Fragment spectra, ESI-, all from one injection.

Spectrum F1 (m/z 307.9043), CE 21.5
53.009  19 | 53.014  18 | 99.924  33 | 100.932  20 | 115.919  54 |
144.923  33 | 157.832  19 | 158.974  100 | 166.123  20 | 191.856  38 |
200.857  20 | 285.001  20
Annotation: Likely inorganic or metal-containing ion. Retention time: 2417 s.

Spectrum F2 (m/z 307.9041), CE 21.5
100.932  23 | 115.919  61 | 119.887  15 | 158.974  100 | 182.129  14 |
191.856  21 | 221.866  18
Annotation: Likely inorganic or metal-containing ion. Retention time: 2382 s.

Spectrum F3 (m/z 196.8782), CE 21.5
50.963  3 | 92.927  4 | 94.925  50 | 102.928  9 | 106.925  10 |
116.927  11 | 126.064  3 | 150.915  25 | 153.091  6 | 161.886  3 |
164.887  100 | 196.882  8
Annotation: Likely inorganic or metal-containing ion. The spectrum may be mixed. Retention time: 2317 s.

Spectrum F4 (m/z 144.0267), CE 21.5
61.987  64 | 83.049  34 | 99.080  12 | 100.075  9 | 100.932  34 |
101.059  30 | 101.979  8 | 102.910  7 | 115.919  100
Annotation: Likely inorganic or metal-containing ion. Retention time: 1822 s.

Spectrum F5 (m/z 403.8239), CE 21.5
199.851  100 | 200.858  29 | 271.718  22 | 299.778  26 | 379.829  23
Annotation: Likely inorganic or metal-containing ion. Retention time: 2439 s.

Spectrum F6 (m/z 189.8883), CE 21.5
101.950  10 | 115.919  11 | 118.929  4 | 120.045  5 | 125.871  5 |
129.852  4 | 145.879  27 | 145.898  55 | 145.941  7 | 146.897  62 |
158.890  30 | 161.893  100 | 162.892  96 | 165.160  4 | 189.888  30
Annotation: Likely inorganic or metal-containing ion. Retention time: 1856 s.

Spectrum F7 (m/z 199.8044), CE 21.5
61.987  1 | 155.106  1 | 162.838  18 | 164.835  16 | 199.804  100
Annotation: Likely inorganic or metal-containing ion. This scan alone may not settle the call. Retention time: 1797 s.

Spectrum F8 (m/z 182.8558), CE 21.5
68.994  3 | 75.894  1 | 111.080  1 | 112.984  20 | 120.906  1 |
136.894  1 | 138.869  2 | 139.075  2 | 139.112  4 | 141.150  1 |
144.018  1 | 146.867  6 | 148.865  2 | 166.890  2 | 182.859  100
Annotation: Likely inorganic or metal-containing ion. The spectrum may be mixed. Retention time: 1814 s.

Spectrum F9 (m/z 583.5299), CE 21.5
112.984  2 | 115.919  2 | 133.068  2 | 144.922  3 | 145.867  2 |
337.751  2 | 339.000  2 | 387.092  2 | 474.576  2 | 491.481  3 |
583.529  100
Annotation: Likely inorganic or metal-containing ion. Retention time: 2259 s.

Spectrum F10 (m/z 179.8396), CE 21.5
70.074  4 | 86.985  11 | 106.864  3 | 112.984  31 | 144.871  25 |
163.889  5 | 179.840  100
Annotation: Likely inorganic or metal-containing ion. Retention time: 2297 s.

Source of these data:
Organism: Solanum lycopersicum
Mass spectrometer: Thermo Q Exactive Plus Orbitrap
Run details: method: C30 reversed phase, negative mode; material: roots; treatment: control (no waterlogging); strain: Moneymaker; extract: isopropanol/chloroform/methanol lipid extraction; chromatography: Reversed phase; Thermo Accucore C30 (150 x 2.1mm,2.6um)
Project: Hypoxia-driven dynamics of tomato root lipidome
